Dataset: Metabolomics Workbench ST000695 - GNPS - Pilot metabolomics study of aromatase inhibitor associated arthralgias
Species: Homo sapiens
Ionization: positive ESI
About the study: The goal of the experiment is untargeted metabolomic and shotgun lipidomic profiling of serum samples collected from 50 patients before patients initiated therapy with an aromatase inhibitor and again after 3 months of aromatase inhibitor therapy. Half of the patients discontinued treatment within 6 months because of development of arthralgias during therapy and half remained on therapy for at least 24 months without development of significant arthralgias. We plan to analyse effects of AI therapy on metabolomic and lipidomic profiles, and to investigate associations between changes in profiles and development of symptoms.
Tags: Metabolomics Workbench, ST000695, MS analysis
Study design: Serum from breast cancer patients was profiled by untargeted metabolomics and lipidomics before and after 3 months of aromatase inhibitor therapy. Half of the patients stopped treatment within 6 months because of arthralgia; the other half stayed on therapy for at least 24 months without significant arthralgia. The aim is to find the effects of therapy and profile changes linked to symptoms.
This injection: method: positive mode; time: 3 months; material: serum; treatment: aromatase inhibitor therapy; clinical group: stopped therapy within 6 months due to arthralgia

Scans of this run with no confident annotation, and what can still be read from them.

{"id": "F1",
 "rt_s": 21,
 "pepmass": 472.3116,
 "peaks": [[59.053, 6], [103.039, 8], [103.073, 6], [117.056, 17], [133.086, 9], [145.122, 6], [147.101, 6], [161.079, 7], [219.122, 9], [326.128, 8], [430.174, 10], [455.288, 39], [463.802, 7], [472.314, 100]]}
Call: Neutral losses: NH3 to 455.288. Ion formula probably C21H46NO10+. This spectrum alone may not be enough to confirm it. (p = 0.67)

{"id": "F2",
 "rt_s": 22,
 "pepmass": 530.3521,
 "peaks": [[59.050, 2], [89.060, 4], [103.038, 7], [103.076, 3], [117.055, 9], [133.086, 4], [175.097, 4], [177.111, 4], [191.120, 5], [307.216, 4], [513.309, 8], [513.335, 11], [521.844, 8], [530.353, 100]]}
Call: Low-mass fragments fit 117.055 C5H9O3+, 103.076 C5H11O2+, 103.038 C4H7O3+, 89.060 C4H9O2+, 59.050 C3H7O+.

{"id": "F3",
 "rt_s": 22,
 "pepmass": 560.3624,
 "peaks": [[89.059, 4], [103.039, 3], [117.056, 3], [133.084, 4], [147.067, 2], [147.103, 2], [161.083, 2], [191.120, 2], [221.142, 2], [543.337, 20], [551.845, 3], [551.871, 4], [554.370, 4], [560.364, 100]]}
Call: Neutral losses: NH3 to 543.337. Low-mass fragments fit 103.039 C4H7O3+, 89.059 C4H9O2+.

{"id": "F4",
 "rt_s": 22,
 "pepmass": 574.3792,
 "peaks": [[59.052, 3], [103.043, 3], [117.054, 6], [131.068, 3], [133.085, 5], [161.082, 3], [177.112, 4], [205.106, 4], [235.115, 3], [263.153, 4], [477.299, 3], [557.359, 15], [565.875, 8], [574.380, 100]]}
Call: Low-mass fragments fit 117.054 C5H9O3+.

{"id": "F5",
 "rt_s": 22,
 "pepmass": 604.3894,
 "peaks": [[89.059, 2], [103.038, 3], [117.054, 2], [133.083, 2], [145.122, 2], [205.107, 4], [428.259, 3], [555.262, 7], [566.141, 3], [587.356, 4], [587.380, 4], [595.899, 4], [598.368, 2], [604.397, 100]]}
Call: Low-mass fragments fit 117.054 C5H9O3+, 103.038 C4H7O3+, 89.059 C4H9O2+.

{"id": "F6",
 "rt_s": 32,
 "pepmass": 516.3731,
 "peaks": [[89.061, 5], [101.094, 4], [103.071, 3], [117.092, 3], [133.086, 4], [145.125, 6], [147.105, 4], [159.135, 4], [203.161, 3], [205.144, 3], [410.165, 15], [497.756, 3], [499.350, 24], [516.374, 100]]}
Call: Neutral losses: NH3 to 499.350. Low-mass fragments fit 117.092 C6H13O2+, 89.061 C4H9O2+.

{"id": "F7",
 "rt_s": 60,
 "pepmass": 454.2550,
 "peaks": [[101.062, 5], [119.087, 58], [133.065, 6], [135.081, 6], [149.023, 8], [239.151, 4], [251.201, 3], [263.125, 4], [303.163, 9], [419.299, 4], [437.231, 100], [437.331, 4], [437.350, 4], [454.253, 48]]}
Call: Neutral losses: NH3 to 437.231. Ion formula probably C27H36NO5+. (p = 0.53)

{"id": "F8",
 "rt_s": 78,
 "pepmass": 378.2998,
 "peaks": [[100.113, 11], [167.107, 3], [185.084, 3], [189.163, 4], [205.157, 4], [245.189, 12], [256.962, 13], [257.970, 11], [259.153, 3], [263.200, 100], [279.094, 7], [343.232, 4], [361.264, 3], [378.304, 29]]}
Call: Low-mass fragments fit 100.113 C6H14N+. Candidate ion formulas, none certain: C23H40NO3+, score 0.61. If right, neutral C23H39NO3, [M+H]+.

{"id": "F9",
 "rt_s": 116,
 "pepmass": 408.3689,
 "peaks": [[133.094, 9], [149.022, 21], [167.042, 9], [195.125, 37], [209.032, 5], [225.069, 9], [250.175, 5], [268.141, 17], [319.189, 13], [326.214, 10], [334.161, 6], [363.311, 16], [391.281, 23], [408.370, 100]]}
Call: Neutral losses: C2H7N to 363.311.

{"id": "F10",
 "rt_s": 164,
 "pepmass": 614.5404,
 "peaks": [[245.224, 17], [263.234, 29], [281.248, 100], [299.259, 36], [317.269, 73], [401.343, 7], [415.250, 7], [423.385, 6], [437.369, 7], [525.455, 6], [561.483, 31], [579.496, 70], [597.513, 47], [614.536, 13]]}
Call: Neutral losses: NH3 to 597.513. Candidate ion formulas, none certain: C35H72N3O5+, score 0.34.

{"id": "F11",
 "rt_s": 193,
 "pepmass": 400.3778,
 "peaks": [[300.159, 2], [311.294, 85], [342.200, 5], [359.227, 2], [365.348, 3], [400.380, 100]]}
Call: Ion formula probably C24H50NO3+. A better scan would help confirm this. (p = 0.71)

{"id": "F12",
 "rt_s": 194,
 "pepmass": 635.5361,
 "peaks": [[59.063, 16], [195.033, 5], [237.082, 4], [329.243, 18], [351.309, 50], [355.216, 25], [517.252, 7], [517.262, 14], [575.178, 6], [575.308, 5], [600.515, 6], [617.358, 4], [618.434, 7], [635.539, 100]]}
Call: Ion formula probably C38H71N2O5+. This ion alone may not settle the call.

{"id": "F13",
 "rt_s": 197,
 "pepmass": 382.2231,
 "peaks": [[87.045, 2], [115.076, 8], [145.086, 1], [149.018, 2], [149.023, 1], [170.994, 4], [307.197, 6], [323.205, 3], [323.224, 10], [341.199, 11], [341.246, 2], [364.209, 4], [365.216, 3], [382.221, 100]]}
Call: Low-mass fragments fit 115.076 C6H11O2+, 87.045 C4H7O2+. Candidate ion formulas, none certain: C17H36NO6S+, score 0.11.

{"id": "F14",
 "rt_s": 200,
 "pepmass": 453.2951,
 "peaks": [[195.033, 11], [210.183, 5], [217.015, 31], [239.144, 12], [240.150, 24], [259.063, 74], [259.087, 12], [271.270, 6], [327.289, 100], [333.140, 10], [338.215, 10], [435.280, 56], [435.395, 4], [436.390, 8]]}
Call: Ion C22H46O7P+, likely [M+H]+ of C22H45O7P; structure open.

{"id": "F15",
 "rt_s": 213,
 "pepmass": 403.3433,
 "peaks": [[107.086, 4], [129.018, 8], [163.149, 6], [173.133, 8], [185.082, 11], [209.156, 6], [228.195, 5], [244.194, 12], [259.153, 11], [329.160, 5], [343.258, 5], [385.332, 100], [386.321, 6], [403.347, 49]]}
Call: Neutral losses: H2O to 385.332. Ion C23H47O5+, likely [M+H]+ of C23H46O5; structure open. A better scan would help confirm this. (p = 0.86).
Structure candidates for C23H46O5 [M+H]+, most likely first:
- [3-hydroxy-2,2-bis(hydroxymethyl)propyl] octadecanoate, CCCCCCCCCCCCCCCCCC(=O)OCC(CO)(CO)CO, p=31%
- [2-hydroxy-3-(2-hydroxyethoxy)propyl] octadecanoate, CCCCCCCCCCCCCCCCCC(=O)OCC(O)COCCO, p=6%
- CC(CCC(C(=O)OCC(CO)(CO)CO)C(C)CC(C)(C)C)CC(C)(C)C, p=6%
- CC(C)CCCCCCCCCCCCCCC(=O)OCC(CO)(CO)CO, p=4%
- something else, p=53%

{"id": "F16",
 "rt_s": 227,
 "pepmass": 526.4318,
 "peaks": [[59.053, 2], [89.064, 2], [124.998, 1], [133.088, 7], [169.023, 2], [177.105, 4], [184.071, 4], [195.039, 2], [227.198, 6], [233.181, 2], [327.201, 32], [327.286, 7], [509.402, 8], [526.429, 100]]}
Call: The ion is C27H60NO8+. Class: Organooxygen compounds. A better scan would help confirm this. (p = 0.94)

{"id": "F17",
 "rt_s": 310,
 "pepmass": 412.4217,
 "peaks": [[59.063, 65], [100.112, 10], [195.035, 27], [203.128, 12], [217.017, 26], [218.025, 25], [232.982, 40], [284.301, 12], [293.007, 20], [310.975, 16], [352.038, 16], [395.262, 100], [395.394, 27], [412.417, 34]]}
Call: Low-mass fragments fit 100.112 C6H14N+.

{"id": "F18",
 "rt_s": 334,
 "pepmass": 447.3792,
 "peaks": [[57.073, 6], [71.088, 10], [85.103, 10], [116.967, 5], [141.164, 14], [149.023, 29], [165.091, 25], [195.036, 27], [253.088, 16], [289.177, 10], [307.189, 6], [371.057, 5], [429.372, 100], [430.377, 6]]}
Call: Neutral losses: H2O to 429.372. Tentatively Tocopherylquinone, CC1=C(C)C(=O)C(CCC(C)(O)CCCC(C)CCCC(C)CCCC(C)C)=C(C)C1=O or a related isomer (C29H50O3, [M+H]+). Class: Prenol lipids. (p = 0.51).
Structure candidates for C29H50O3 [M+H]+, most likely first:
- Tocopherylquinone, CC1=C(C)C(=O)C(CCC(C)(O)CCCC(C)CCCC(C)CCCC(C)C)=C(C)C1=O, p=34%
- Cc1c(C)c2c(c(C)c1O)CCC(C)(CCCC(C)CCCC(C)CCCC(C)(C)O)O2, p=21%
- Cc1c(O)c(C)c2c(c1CO)OC(C)(CCCC(C)CCCC(C)CCCC(C)C)CC2, p=9%
- Cc1c(C)c2c(c(C)c1O)CCC(C)(CCCC(C)CC(O)CC(C)CCCC(C)C)O2, p=8%
- 13-hydroxy-alpha-tocopherol, Cc1c(C)c2c(c(C)c1O)CCC(C)(CCCC(C)CCCC(C)CCCC(C)CO)O2, p=4%
- something else, p=24%

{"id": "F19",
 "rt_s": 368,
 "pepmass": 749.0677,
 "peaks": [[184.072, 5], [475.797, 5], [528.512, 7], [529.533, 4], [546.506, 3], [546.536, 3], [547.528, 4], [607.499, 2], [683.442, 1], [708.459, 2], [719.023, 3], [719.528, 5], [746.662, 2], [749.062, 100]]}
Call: Unknown.

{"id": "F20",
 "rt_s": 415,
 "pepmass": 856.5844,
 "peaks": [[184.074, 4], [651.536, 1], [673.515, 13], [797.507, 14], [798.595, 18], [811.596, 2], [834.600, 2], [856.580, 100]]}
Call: The ion is C48H84NNaO8P+. Class: Glycerophospholipids. (p = 0.91)

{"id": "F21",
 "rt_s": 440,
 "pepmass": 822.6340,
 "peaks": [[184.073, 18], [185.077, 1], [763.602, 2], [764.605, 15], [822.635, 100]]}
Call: Likely the lipid PC O-40:5 (C48H88NO7P, [M+H]+). (p = 0.78)

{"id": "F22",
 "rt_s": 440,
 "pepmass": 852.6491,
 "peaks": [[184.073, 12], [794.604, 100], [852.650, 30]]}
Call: Ion formula probably C49H91NO8P+. (p = 0.53)

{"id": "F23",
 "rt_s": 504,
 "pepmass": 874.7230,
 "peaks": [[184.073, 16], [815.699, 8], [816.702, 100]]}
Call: Ion C50H101NO8P+, likely [M+H]+ of C50H100NO8P; structure open. Class: Glycerophospholipids. (p = 0.85)

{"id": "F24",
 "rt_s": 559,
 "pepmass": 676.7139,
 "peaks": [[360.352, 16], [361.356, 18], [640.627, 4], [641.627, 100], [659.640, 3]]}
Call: Likely inorganic or metal-containing ion. (p = 0.80)

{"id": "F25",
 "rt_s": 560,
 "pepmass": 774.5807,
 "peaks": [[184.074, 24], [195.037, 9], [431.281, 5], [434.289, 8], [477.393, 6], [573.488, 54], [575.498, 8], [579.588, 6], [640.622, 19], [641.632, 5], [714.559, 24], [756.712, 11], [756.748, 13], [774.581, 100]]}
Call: Neutral losses: C2H4O2 to 714.559.

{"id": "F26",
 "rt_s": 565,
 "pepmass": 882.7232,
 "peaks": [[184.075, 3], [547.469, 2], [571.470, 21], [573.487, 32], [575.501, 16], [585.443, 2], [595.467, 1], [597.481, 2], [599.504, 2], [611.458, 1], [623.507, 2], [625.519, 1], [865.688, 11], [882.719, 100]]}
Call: Ion C55H96NO7+, likely [M+NH4]+ of C55H92O7; structure open. (p = 0.73)

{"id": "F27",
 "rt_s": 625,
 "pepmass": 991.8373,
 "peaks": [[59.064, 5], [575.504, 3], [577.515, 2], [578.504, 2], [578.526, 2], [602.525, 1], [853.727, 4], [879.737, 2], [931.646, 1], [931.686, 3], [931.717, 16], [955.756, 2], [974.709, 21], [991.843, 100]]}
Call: Ion formula probably C63H111N2O6+. This ion alone may not settle the call.

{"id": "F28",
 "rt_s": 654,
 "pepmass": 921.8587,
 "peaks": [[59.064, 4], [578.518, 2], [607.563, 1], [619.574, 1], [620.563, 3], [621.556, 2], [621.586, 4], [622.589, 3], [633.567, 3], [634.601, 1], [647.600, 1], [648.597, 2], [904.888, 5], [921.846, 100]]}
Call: The ion is C57H113N2O6+. This ion alone may not settle the call. (p = 0.91)

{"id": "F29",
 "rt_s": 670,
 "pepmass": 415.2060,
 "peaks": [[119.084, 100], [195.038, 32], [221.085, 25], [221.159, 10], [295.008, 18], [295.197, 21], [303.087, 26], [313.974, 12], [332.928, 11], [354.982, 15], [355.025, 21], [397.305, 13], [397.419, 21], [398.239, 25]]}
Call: Ion formula probably C22H32NaO6+. A better scan would help confirm this.
